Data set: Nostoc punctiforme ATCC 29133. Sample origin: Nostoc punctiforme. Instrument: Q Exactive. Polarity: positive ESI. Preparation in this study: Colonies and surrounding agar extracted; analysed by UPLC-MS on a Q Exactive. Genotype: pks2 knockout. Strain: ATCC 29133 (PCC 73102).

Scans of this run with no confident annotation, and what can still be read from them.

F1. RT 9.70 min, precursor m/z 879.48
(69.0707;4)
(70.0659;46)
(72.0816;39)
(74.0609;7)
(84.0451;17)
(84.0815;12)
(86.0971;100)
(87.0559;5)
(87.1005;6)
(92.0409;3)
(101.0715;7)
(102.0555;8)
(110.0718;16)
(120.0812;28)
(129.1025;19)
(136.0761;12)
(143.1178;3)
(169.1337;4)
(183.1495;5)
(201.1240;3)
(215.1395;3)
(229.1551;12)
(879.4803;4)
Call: Low-mass fragments fit 136.0761 C8H10NO+, 102.0555 C4H8NO2+, 101.0715 C4H9N2O+, 87.0559 C3H7N2O+, 86.0971 C5H12N+, 84.0815 C5H10N+, 84.0451 C4H6NO+, 74.0609 C3H8NO+, 72.0816 C4H10N+, 70.0659 C4H8N+. No confident formula. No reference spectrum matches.

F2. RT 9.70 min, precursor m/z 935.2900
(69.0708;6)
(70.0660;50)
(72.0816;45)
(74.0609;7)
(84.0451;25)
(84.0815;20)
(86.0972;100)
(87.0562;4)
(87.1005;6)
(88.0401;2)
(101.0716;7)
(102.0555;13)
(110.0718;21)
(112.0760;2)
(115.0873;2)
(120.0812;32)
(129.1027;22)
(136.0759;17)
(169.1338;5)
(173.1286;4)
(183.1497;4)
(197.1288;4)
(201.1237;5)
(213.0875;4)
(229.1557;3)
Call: Low-mass fragments fit 136.0759 C8H10NO+, 102.0555 C4H8NO2+, 101.0716 C4H9N2O+, 86.0972 C5H12N+, 84.0815 C5H10N+, 84.0451 C4H6NO+, 74.0609 C3H8NO+, 72.0816 C4H10N+, 70.0660 C4H8N+, 69.0708 C5H9+. No confident formula. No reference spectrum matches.

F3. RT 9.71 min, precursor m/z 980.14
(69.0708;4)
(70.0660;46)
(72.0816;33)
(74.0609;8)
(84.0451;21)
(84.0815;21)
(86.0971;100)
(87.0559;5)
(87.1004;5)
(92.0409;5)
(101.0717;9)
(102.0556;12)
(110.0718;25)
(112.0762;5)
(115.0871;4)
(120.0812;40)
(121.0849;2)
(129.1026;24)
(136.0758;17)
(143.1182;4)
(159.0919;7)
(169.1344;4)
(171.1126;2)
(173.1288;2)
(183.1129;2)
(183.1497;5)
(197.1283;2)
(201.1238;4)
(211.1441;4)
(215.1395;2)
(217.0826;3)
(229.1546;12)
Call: Low-mass fragments fit 159.0919 C10H11N2+, 102.0556 C4H8NO2+, 101.0717 C4H9N2O+, 87.0559 C3H7N2O+, 86.0971 C5H12N+, 84.0815 C5H10N+, 84.0451 C4H6NO+, 74.0609 C3H8NO+, 72.0816 C4H10N+, 70.0660 C4H8N+. No confident formula. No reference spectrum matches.

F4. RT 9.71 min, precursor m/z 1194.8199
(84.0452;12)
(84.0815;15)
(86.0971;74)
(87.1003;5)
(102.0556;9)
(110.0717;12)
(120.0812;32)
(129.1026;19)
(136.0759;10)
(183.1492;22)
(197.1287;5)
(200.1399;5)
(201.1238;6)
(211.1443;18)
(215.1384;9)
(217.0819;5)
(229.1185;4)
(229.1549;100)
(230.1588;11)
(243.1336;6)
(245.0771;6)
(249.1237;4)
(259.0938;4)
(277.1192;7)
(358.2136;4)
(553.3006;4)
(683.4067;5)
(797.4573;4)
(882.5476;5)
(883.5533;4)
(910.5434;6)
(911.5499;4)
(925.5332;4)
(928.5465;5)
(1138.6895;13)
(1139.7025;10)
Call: Low-mass fragments fit 136.0759 C8H10NO+, 110.0717 C5H8N3+, 102.0556 C4H8NO2+, 86.0971 C5H12N+, 84.0815 C5H10N+, 84.0452 C4H6NO+. No confident formula. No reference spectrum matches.

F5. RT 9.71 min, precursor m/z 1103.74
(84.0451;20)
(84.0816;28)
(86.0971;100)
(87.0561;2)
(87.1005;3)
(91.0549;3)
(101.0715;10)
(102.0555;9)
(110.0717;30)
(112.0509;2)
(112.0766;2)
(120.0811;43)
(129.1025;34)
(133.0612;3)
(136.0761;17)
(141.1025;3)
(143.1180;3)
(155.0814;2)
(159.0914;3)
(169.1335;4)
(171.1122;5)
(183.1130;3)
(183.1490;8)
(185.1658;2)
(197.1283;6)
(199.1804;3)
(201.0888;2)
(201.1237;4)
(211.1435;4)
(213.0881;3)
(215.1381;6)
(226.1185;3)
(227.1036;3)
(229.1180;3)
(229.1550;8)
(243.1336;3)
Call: Low-mass fragments fit 136.0761 C8H10NO+, 110.0717 C5H8N3+, 102.0555 C4H8NO2+, 101.0715 C4H9N2O+, 86.0971 C5H12N+, 84.0816 C5H10N+, 84.0451 C4H6NO+. No confident formula. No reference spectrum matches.

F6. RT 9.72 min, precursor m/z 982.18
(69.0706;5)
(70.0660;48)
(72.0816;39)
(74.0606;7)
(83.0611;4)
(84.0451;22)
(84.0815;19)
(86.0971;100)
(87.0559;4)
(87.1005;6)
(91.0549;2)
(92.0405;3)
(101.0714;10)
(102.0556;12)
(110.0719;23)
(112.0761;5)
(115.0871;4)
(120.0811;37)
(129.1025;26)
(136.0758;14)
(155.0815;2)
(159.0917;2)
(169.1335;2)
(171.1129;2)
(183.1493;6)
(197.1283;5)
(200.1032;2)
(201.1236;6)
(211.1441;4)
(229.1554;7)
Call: Low-mass fragments fit 102.0556 C4H8NO2+, 101.0714 C4H9N2O+, 86.0971 C5H12N+, 84.0815 C5H10N+, 84.0451 C4H6NO+, 74.0606 C3H8NO+, 72.0816 C4H10N+, 70.0660 C4H8N+, 69.0706 C5H9+. No confident formula. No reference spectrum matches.

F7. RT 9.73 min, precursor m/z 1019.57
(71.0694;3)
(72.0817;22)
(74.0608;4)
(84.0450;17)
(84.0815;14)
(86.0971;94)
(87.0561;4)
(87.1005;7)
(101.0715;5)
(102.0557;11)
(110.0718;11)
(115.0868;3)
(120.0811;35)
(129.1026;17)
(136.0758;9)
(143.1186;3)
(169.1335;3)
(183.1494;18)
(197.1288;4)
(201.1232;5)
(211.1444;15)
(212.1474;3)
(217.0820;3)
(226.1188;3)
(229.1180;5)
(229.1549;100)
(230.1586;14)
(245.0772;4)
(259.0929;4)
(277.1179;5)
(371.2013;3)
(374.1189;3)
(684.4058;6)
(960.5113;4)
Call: Low-mass fragments fit 102.0557 C4H8NO2+, 86.0971 C5H12N+, 84.0815 C5H10N+, 84.0450 C4H6NO+, 72.0817 C4H10N+. No confident formula. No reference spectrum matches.

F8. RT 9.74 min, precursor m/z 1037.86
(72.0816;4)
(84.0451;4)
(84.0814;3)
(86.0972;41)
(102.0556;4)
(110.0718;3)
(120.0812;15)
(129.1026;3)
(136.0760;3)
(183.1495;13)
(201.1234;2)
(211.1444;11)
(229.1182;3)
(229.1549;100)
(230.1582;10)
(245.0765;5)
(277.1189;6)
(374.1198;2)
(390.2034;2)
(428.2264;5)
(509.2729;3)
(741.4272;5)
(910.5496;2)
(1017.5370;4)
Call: Low-mass fragments fit 86.0972 C5H12N+. No confident formula. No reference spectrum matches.

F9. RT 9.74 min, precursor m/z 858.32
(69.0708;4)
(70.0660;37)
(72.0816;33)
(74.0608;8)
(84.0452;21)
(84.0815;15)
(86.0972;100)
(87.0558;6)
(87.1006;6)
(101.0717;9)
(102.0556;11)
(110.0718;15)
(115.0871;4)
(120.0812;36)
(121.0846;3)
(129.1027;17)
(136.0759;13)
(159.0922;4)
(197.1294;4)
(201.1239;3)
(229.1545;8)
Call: Low-mass fragments fit 136.0759 C8H10NO+, 110.0718 C5H8N3+, 102.0556 C4H8NO2+, 101.0717 C4H9N2O+, 87.0558 C3H7N2O+, 86.0972 C5H12N+, 84.0815 C5H10N+, 84.0452 C4H6NO+, 74.0608 C3H8NO+, 72.0816 C4H10N+, 70.0660 C4H8N+. No confident formula. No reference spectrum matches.

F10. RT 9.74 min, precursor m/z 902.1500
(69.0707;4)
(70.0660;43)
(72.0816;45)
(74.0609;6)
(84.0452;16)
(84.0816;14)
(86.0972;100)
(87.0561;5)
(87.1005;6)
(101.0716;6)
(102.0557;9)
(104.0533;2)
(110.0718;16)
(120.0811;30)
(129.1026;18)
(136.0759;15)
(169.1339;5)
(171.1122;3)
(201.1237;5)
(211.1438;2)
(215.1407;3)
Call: Low-mass fragments fit 136.0759 C8H10NO+, 102.0557 C4H8NO2+, 101.0716 C4H9N2O+, 86.0972 C5H12N+, 84.0816 C5H10N+, 84.0452 C4H6NO+, 74.0609 C3H8NO+, 72.0816 C4H10N+, 70.0660 C4H8N+. No confident formula. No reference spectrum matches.

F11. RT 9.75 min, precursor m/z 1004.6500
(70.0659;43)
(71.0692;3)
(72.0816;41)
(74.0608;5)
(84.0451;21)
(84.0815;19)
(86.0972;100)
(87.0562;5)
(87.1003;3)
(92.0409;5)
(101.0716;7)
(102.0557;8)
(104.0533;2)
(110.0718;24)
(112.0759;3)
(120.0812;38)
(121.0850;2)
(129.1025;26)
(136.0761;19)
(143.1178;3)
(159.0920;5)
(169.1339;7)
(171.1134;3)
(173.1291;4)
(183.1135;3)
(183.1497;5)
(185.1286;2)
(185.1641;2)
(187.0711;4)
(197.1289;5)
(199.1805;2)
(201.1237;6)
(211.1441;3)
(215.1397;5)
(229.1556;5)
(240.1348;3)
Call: Low-mass fragments fit 169.1339 C9H17N2O+, 136.0761 C8H10NO+, 102.0557 C4H8NO2+, 101.0716 C4H9N2O+, 86.0972 C5H12N+, 84.0815 C5H10N+, 84.0451 C4H6NO+, 72.0816 C4H10N+, 70.0659 C4H8N+. No confident formula. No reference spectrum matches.

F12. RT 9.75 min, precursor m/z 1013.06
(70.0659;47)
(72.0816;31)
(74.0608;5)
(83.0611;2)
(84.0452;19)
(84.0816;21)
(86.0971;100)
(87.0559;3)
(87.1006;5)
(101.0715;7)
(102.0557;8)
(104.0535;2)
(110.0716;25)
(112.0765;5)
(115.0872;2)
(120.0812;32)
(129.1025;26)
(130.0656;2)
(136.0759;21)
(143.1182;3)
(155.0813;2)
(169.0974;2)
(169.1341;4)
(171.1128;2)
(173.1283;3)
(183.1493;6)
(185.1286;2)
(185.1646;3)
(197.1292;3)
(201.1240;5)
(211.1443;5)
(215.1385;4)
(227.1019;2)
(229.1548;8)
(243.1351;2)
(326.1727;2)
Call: Low-mass fragments fit 136.0759 C8H10NO+, 110.0716 C5H8N3+, 102.0557 C4H8NO2+, 101.0715 C4H9N2O+, 86.0971 C5H12N+, 84.0816 C5H10N+, 84.0452 C4H6NO+, 72.0816 C4H10N+, 70.0659 C4H8N+. No confident formula. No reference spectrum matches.

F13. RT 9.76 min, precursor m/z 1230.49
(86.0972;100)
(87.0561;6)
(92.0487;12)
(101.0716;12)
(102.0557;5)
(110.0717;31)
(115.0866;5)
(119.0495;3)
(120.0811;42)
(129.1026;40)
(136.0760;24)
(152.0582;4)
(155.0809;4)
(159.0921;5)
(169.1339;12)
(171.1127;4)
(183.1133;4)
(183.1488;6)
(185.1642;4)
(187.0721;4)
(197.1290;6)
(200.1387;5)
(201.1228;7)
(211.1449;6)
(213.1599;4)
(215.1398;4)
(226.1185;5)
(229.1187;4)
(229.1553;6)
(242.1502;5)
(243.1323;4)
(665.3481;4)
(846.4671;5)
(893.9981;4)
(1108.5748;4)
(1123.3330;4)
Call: Low-mass fragments fit 169.1339 C9H17N2O+, 136.0760 C8H10NO+, 110.0717 C5H8N3+, 101.0716 C4H9N2O+, 87.0561 C3H7N2O+, 86.0972 C5H12N+. No confident formula. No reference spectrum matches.

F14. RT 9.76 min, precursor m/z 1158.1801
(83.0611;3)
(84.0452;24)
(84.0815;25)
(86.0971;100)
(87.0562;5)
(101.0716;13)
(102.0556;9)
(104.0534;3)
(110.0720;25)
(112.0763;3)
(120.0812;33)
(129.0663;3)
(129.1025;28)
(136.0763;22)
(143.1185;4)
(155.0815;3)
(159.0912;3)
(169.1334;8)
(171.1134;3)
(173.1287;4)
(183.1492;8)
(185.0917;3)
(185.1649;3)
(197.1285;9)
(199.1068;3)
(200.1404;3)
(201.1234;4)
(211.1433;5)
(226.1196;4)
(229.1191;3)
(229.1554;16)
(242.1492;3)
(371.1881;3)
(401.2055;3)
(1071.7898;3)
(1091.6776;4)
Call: Low-mass fragments fit 136.0763 C8H10NO+, 102.0556 C4H8NO2+, 101.0716 C4H9N2O+, 86.0971 C5H12N+, 84.0815 C5H10N+, 84.0452 C4H6NO+. No confident formula. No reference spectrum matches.

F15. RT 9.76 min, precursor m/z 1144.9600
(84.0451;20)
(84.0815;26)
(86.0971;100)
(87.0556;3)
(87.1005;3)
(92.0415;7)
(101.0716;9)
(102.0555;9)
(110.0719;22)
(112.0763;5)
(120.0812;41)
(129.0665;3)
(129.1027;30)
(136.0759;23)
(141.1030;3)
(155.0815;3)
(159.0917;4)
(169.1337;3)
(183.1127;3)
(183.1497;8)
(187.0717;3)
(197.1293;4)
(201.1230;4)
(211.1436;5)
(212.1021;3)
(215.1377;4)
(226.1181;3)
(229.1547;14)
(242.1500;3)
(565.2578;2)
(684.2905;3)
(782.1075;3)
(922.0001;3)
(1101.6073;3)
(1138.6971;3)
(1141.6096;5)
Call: Low-mass fragments fit 136.0759 C8H10NO+, 102.0555 C4H8NO2+, 101.0716 C4H9N2O+, 86.0971 C5H12N+, 84.0815 C5H10N+, 84.0451 C4H6NO+. No confident formula. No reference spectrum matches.

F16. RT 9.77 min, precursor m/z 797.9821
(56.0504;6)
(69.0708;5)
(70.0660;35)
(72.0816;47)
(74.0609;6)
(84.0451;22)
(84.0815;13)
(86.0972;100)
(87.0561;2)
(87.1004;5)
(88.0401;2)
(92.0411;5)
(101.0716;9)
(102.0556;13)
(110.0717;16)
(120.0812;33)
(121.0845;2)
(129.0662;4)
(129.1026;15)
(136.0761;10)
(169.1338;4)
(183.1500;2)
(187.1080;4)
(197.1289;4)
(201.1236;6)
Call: Low-mass fragments fit 136.0761 C8H10NO+, 110.0717 C5H8N3+, 102.0556 C4H8NO2+, 101.0716 C4H9N2O+, 86.0972 C5H12N+, 84.0815 C5H10N+, 84.0451 C4H6NO+, 74.0609 C3H8NO+, 72.0816 C4H10N+, 70.0660 C4H8N+. No confident formula. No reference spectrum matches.
